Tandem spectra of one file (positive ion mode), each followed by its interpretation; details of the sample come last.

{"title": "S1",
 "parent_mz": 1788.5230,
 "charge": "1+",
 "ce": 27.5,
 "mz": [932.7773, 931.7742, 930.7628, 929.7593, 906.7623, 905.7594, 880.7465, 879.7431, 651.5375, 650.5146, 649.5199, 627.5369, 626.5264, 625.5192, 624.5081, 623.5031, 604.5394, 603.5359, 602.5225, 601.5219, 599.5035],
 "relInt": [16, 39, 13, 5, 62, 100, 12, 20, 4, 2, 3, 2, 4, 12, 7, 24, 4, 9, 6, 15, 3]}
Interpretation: Ion formula probably C114H204NaO12+. This ion alone may not settle the call. Much of the strong signal is not assigned to this ion. Retention 20.8 min.

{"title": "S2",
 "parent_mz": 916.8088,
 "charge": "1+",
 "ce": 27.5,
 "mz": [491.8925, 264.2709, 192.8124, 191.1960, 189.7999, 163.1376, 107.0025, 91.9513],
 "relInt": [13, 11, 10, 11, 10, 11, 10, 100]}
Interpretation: Ion formula probably C58H108NO6+. The selected precursor is its M+2 isotope peak. Retention 20.8 min.

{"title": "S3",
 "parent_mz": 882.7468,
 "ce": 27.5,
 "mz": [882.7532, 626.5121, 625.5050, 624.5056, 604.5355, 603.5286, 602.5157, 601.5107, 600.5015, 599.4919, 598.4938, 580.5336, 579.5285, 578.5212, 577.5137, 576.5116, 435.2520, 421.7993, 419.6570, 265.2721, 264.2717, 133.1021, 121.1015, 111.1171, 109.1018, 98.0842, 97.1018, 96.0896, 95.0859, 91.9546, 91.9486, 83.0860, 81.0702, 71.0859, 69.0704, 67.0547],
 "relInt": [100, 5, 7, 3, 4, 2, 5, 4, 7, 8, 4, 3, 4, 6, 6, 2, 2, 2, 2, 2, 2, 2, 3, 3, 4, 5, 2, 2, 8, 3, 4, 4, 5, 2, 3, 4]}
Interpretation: By mass alone: 133.1021 C10H13+, 121.1015 C9H13+, 111.1171 C8H15+, 109.1018 C8H13+, 97.1018 C7H13+, 95.0859 C7H11+, 83.0860 C6H11+, 81.0702 C6H9+, 71.0859 C5H11+, 69.0704 C5H9+, 67.0547 C5H7+. Retention 20.8 min.

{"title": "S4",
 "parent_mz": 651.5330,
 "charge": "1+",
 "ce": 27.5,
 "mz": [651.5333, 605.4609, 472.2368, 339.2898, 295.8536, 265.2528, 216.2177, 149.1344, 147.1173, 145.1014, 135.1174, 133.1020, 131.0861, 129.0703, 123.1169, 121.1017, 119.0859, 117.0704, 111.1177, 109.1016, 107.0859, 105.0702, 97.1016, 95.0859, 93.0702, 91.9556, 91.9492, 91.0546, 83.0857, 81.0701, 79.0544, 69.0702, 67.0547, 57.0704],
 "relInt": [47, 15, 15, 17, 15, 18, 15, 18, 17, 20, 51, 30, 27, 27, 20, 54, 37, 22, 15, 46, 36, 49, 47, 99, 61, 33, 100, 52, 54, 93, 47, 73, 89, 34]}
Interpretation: By mass alone: 147.1173 C11H15+, 145.1014 C11H13+, 135.1174 C10H15+, 133.1020 C10H13+, 131.0861 C10H11+, 129.0703 C10H9+, 123.1169 C9H15+, 121.1017 C9H13+, 119.0859 C9H11+, 117.0704 C9H9+, 111.1177 C8H15+, 109.1016 C8H13+, 107.0859 C8H11+, 105.0702 C8H9+, 97.1016 C7H13+, 95.0859 C7H11+, 93.0702 C7H9+, 91.0546 C7H7+, 83.0857 C6H11+, 81.0701 C6H9+, 79.0544 C6H7+, 69.0702 C5H9+, 67.0547 C5H7+, 57.0704 C4H9+. Retention 20.8 min.

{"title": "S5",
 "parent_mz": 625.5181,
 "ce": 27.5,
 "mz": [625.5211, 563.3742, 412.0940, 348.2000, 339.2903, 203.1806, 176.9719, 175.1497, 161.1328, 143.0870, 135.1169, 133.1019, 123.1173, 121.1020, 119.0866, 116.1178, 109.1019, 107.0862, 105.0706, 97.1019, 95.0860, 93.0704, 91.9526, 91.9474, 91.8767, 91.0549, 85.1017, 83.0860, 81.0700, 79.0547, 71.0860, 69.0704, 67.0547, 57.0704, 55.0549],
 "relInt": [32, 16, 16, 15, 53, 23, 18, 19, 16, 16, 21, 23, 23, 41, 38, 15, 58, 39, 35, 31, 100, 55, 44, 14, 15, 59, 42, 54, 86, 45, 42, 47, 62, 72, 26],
 "ion": ["C41H69O4+ precursor", "", "", "", "C21H39O3+", "C15H23+", "", "C13H19+", "C12H17+", "C11H11+", "C10H15+", "C10H13+", "C9H15+", "C9H13+", "C9H11+", "", "C8H13+", "C8H11+", "C8H9+", "C7H13+", "C7H11+", "C7H9+", "", "", "", "C7H7+", "C6H13+", "C6H11+", "C6H9+", "C6H7+", "C5H11+", "C5H9+", "C5H7+", "C4H9+", "C4H7+"]}
Interpretation: Ion C41H69O4+, likely [M+H-H2O]+ of C41H70O5; structure open. Likely class: Glycerolipids. Confidence 0.88. Retention 20.8 min.

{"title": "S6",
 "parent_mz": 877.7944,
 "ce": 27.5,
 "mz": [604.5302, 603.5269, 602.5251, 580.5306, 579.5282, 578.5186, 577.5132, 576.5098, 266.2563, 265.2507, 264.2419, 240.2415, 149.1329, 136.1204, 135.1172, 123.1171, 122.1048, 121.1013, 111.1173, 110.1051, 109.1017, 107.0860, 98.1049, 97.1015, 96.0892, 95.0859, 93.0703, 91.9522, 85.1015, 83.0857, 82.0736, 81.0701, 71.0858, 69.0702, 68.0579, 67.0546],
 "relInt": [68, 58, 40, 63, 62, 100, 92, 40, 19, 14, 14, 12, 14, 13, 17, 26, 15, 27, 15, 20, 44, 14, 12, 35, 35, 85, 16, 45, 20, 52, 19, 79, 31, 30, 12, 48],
 "ion": ["C38H70NO4+", "", "", "C36H70NO4+", "", "C36H68NO4+", "C32H69N2O6+", "", "", "", "", "", "C11H17+", "", "C10H15+", "C9H15+", "", "C9H13+", "C8H15+", "", "C8H13+", "C8H11+", "", "C7H13+", "", "C7H11+", "C7H9+", "", "C6H13+", "C6H11+", "", "C6H9+", "C5H11+", "C5H9+", "", "C5H7+"]}
Interpretation: Ion formula probably C54H105N2O6+. This ion alone may not settle the call. Confidence 0.59. Retention 20.8 min.

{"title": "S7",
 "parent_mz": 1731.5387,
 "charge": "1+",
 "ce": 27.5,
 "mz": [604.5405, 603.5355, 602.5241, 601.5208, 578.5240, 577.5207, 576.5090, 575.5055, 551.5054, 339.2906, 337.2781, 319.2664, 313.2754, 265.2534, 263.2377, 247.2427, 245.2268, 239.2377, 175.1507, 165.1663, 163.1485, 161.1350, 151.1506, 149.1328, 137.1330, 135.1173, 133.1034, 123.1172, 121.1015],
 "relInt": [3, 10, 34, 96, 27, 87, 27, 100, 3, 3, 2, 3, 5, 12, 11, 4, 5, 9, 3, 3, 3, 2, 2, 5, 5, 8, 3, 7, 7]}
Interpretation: Composition C110H204NO12+; not identified further. This ion alone may not settle the call. Much of the strong signal is not assigned to this ion. Retention 20.8 min.

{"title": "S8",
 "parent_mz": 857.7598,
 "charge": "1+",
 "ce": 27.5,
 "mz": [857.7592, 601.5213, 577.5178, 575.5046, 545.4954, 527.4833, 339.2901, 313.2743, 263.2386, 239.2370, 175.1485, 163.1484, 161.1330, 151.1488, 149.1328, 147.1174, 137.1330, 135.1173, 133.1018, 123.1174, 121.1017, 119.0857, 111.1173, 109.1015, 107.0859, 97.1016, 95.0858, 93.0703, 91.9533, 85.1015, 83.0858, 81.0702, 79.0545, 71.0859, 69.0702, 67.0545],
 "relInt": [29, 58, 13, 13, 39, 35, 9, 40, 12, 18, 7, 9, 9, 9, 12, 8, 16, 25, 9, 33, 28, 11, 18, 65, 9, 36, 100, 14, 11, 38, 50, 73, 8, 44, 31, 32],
 "ion": ["C55H101O6+ precursor", "C39H69O4+", "C37H69O4+", "C37H67O4+", "C36H65O3+", "C36H63O2+", "C21H39O3+", "C19H37O3+", "C18H31O+", "C16H31O+", "C13H19+", "C12H19+", "C12H17+", "C11H19+", "C11H17+", "C11H15+", "C10H17+", "C10H15+", "C10H13+", "C9H15+", "C9H13+", "C9H11+", "C8H15+", "C8H13+", "C8H11+", "C7H13+", "C7H11+", "C7H9+", "", "C6H13+", "C6H11+", "C6H9+", "C6H7+", "C5H11+", "C5H9+", "C5H7+"]}
Interpretation: Ion C55H101O6+, likely [M+H]+ of C55H100O6; structure open. Confidence 0.82. Retention 20.8 min.

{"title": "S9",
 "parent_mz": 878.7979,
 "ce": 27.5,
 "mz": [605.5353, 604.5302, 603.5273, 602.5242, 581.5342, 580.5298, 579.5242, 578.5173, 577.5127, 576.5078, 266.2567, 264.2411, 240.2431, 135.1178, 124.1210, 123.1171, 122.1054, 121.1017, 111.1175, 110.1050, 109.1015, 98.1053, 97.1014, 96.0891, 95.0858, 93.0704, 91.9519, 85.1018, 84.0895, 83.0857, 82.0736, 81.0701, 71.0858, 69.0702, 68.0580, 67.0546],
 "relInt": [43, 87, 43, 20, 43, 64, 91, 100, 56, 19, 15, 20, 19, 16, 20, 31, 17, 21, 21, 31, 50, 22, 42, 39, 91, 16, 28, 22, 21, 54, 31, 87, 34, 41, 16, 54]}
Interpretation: Ion formula probably C55H106NO6+. The selected precursor is its M+2 isotope peak. Confidence 0.56. Retention 20.8 min.

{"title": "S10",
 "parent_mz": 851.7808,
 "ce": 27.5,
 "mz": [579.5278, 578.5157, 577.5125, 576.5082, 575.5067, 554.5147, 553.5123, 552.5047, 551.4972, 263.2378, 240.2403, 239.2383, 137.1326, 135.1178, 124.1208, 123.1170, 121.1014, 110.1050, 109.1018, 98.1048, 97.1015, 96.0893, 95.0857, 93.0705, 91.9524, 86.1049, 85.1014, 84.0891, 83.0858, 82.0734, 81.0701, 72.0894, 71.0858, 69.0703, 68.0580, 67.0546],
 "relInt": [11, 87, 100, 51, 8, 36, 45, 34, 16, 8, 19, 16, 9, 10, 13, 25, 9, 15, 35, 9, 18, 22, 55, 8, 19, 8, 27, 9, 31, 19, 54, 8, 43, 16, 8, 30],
 "ion": ["", "C36H68NO4+", "C32H69N2O6+", "", "", "C34H68NO4+", "", "C34H66NO4+", "", "C18H31O+", "", "C16H31O+", "C10H17+", "C10H15+", "", "C9H15+", "C9H13+", "", "C8H13+", "", "C7H13+", "", "C7H11+", "C7H9+", "", "", "C6H13+", "", "C6H11+", "", "C6H9+", "", "C5H11+", "C5H9+", "", "C5H7+"]}
Interpretation: Ion formula probably C52H103N2O6+. This ion alone may not settle the call. Confidence 0.73. Retention 20.8 min.

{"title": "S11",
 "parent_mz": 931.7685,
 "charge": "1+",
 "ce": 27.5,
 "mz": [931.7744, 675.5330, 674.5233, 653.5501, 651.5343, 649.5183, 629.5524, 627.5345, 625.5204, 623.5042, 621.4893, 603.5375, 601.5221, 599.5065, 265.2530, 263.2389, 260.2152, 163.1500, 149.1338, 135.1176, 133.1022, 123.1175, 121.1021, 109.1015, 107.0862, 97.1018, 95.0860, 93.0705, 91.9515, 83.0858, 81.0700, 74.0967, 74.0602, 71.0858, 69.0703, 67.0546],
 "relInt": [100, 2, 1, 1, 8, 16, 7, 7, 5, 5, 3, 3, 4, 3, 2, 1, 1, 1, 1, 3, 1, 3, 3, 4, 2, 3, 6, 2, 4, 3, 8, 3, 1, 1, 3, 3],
 "ion": ["C59H104NaO6+ precursor", "C43H72NaO4+", "", "", "", "", "", "", "", "", "", "", "", "", "", "C18H31O+", "", "C12H19+", "C11H17+", "C10H15+", "C10H13+", "C9H15+", "C9H13+", "C8H13+", "C8H11+", "C7H13+", "C7H11+", "C7H9+", "", "C6H11+", "C6H9+", "", "", "C5H11+", "C5H9+", "C5H7+"]}
Interpretation: Ion C59H104NaO6+, likely [M+Na]+ of C59H104O6; structure open. Likely class: Glycerolipids. Confidence 0.90. Retention 20.8 min.

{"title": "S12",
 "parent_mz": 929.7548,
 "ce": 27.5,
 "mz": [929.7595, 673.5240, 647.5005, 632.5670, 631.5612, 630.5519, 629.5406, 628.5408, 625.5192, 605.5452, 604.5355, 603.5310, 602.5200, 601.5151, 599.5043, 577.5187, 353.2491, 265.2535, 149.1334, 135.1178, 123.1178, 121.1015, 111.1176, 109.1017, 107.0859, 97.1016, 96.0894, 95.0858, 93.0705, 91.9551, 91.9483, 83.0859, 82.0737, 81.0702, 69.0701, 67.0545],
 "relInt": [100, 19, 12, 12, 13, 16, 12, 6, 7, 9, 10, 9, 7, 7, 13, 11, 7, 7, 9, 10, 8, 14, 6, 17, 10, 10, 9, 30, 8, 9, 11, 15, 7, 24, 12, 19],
 "ion": ["C59H102NaO6+ precursor", "C43H70NaO4+", "", "", "C39H76NaO4+", "", "", "", "", "C37H74NaO4+", "", "C37H72NaO4+", "", "C37H70NaO4+", "", "", "", "C18H33O+", "C11H17+", "C10H15+", "C9H15+", "C9H13+", "C8H15+", "C8H13+", "C8H11+", "C7H13+", "", "C7H11+", "C7H9+", "", "", "C6H11+", "", "C6H9+", "C5H9+", "C5H7+"]}
Interpretation: Ion formula probably C59H102NaO6+. Retention 20.8 min.

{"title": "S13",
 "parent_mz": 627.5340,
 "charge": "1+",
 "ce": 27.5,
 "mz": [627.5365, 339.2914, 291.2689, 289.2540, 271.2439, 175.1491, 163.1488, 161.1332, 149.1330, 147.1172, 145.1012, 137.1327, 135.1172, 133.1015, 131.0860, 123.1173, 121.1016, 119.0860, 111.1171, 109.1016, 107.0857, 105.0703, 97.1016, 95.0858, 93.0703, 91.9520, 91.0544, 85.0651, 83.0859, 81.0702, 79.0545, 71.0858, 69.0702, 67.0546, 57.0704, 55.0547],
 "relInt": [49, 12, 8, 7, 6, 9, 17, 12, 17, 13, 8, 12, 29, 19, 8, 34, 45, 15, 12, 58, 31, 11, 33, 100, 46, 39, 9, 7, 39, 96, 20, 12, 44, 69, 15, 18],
 "ion": ["C41H71O4+ precursor", "C21H39O3+", "C20H35O+", "C20H33O+", "C20H31+", "C13H19+", "C12H19+", "C12H17+", "C11H17+", "C11H15+", "C11H13+", "C10H17+", "C10H15+", "C10H13+", "C10H11+", "C9H15+", "C9H13+", "C9H11+", "C8H15+", "C8H13+", "C8H11+", "C8H9+", "C7H13+", "C7H11+", "C7H9+", "", "C7H7+", "C5H9O+", "C6H11+", "C6H9+", "C6H7+", "C5H11+", "C5H9+", "C5H7+", "C4H9+", "C4H7+"]}
Interpretation: Ion C41H71O4+, likely [M+H-H2O]+ of C41H72O5; structure open. Confidence 0.86. Retention 20.8 min.

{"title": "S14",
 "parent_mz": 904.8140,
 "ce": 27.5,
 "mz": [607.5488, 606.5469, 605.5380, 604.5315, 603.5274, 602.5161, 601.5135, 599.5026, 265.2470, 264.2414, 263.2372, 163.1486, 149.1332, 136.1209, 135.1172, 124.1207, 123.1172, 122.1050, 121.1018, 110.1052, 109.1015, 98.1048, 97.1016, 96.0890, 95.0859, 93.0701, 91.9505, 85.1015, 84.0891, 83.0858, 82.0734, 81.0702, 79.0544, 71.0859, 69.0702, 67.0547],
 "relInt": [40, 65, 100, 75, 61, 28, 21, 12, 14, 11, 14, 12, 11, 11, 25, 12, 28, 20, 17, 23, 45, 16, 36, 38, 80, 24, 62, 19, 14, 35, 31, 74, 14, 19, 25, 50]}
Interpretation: By mass alone: 163.1486 C12H19+, 149.1332 C11H17+, 135.1172 C10H15+, 123.1172 C9H15+, 121.1018 C9H13+, 109.1015 C8H13+, 97.1016 C7H13+, 95.0859 C7H11+, 93.0701 C7H9+, 85.1015 C6H13+, 83.0858 C6H11+, 81.0702 C6H9+, 79.0544 C6H7+, 71.0859 C5H11+, 69.0702 C5H9+, 67.0547 C5H7+. Retention 20.9 min.

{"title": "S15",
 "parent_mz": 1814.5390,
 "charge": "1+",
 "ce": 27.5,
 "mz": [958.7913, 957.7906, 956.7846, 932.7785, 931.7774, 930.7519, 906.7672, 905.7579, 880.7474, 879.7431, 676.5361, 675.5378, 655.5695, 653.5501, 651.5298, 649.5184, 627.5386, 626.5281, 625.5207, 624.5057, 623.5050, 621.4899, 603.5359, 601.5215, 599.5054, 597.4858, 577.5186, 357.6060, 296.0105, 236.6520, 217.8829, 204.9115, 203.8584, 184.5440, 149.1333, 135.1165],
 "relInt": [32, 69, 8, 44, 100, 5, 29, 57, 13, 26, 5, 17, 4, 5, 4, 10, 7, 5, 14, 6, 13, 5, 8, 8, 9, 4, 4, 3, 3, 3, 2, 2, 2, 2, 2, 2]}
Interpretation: Ion formula probably C118H205O12+. This ion alone may not settle the call. Much of the strong signal is not assigned to this ion. Retention 20.9 min.

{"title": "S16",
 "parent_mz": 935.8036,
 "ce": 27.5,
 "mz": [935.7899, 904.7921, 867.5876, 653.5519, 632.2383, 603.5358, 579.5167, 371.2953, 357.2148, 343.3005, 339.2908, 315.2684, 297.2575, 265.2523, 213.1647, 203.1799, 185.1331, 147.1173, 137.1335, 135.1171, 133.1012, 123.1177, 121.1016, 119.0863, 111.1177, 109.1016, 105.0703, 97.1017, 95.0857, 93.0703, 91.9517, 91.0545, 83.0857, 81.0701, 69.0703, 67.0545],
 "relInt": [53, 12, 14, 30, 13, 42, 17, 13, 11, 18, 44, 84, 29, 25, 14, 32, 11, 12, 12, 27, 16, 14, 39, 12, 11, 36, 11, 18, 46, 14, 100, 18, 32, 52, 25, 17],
 "ion": ["", "", "", "C43H73O4+", "", "C39H71O4+", "C40H67O2+", "C25H39O2+", "", "C24H39O+", "C21H39O3+", "C22H35O+", "C22H33+", "C18H33O+", "C16H21+", "C15H23+", "C14H17+", "C11H15+", "C10H17+", "C10H15+", "C10H13+", "C9H15+", "C9H13+", "C9H11+", "C8H15+", "C8H13+", "C8H9+", "C7H13+", "C7H11+", "C7H9+", "", "C7H7+", "C6H11+", "C6H9+", "C5H9+", "C5H7+"]}
Interpretation: Ion formula probably C61H107O6+. This scan alone may not settle the call. Confidence 0.85. Retention 20.9 min.

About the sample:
Sample origin: Mus musculus
Instrument: Thermo Q Exactive Orbitrap
This injection: treatment: dimethyl fumarate; medium: high-fat diet; material: blood plasma; sample source: Plasma; diet: HFD; chromatography: Reversed phase; Thermo Acclaim C30 (150 x 2.1mm,3um)
Study: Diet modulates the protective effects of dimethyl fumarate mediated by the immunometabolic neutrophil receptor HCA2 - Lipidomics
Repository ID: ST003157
